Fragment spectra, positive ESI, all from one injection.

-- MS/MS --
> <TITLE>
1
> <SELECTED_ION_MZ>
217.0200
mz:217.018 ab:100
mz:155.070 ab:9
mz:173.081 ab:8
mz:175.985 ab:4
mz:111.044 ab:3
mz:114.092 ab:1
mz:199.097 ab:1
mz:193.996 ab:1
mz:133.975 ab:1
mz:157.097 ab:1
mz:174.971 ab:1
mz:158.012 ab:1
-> Formula: undetermined. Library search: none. tR 18.9 min.

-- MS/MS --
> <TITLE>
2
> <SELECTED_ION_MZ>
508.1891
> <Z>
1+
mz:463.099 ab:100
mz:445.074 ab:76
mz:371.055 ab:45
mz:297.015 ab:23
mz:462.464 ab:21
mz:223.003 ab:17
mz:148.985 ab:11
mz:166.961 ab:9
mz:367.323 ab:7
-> Likely siloxane background ion. This scan alone may not settle the call. Estimated probability 0.93. tR 19.1 min.

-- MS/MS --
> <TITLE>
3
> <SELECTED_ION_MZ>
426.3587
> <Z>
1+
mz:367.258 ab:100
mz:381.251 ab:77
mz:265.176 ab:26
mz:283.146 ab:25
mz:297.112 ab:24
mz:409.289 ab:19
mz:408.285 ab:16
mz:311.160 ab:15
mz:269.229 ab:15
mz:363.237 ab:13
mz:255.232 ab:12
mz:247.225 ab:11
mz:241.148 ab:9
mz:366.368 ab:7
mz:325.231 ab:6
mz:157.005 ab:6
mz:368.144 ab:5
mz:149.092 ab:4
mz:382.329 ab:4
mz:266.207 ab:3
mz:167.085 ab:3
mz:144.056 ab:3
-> Ion formula probably C25H48NO4+. This scan alone may not settle the call. Some main peaks are unassigned, so the spectrum may be mixed. tR 19.8 min.

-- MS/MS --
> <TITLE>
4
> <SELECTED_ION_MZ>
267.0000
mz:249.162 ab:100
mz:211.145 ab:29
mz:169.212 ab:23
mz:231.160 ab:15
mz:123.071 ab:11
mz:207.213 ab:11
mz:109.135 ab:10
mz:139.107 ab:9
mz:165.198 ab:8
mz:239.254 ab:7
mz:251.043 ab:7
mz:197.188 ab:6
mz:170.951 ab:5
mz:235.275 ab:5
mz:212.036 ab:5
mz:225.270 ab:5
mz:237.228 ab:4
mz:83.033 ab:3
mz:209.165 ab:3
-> Likely inorganic or metal-containing ion. This scan alone may not settle the call. Estimated probability 0.78. tR 19.4 min.

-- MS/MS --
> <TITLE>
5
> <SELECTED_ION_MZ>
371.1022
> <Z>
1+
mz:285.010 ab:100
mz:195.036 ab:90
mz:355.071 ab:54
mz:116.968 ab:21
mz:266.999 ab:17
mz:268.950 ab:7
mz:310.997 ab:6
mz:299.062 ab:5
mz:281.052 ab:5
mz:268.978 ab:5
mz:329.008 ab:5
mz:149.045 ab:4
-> Likely siloxane background ion. Estimated probability 0.95. tR 19.7 min.

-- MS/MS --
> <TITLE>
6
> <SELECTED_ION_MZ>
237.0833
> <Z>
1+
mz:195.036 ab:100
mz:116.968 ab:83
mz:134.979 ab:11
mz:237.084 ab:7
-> Reads as calcium adduct ion (CaC8H21O3S+). Estimated probability 0.93. tR 19.0 min.

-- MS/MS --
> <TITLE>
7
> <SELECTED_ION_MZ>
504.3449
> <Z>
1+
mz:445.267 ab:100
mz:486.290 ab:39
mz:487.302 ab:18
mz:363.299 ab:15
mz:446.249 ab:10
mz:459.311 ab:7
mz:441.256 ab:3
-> Ion formula probably C26H51NO6P+. This scan alone may not settle the call. tR 18.9 min.

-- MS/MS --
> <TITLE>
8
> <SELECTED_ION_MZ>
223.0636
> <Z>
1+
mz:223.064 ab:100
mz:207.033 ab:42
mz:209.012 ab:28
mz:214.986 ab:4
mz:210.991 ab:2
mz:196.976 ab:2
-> Likely siloxane background ion. Estimated probability 0.95. tR 19.3 min.

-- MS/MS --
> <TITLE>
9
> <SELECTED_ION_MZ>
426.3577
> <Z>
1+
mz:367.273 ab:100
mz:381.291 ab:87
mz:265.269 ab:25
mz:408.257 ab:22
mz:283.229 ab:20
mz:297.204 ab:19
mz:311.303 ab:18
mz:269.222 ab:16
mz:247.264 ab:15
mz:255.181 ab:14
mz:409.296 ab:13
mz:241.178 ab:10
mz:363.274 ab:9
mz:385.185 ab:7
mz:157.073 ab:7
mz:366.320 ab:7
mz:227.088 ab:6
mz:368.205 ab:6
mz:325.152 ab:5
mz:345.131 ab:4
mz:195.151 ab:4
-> Ion formula C25H48NO4+; adduct and structure open. This scan alone may not settle the call. tR 18.8 min.

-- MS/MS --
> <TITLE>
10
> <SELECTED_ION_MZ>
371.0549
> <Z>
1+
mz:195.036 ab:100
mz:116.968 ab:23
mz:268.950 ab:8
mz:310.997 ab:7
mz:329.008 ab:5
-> Likely metal adduct ion. Estimated probability 0.78. tR 18.7 min.

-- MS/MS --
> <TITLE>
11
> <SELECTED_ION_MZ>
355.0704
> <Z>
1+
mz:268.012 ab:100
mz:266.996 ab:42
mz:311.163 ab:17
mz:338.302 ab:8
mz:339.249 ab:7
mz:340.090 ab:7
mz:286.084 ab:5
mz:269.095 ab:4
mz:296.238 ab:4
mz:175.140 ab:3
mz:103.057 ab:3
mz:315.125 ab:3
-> Likely siloxane background ion. This scan alone may not settle the call. Estimated probability 0.93. tR 19.5 min.

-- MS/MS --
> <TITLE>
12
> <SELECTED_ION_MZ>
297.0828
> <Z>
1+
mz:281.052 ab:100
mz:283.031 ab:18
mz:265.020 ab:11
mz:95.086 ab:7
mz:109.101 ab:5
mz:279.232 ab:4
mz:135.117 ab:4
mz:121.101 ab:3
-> Likely siloxane background ion. Estimated probability 0.95. tR 19.3 min.

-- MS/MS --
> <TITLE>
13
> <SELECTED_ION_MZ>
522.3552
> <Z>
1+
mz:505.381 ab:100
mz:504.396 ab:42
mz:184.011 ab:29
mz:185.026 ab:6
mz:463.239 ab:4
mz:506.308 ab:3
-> Ion formula probably C26H53NO7P+. Some main peaks are unassigned, so the spectrum may be mixed. tR 19.5 min.

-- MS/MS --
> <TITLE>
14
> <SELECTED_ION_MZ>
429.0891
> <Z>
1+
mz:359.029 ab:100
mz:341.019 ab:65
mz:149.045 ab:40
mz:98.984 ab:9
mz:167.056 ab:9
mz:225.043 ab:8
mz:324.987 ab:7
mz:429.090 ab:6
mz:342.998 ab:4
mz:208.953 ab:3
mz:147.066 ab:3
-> Likely siloxane background ion. Estimated probability 0.95. tR 19.7 min.

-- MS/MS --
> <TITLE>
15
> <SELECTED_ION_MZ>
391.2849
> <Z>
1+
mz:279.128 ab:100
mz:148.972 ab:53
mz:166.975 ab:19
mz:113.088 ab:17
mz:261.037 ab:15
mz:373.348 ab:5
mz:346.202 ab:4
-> Ion formula probably C24H39O4+. This scan alone may not settle the call. Some main peaks are unassigned, so the spectrum may be mixed. tR 18.7 min.

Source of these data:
Source: Mus musculus
Instrument: LTQ Orbitrap Velos
Time: 2 days
Method: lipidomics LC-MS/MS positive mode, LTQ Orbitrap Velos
Material: lung
Data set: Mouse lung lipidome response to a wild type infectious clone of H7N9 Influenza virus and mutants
Keywords: omics, lipidomics, H7N9
MassIVE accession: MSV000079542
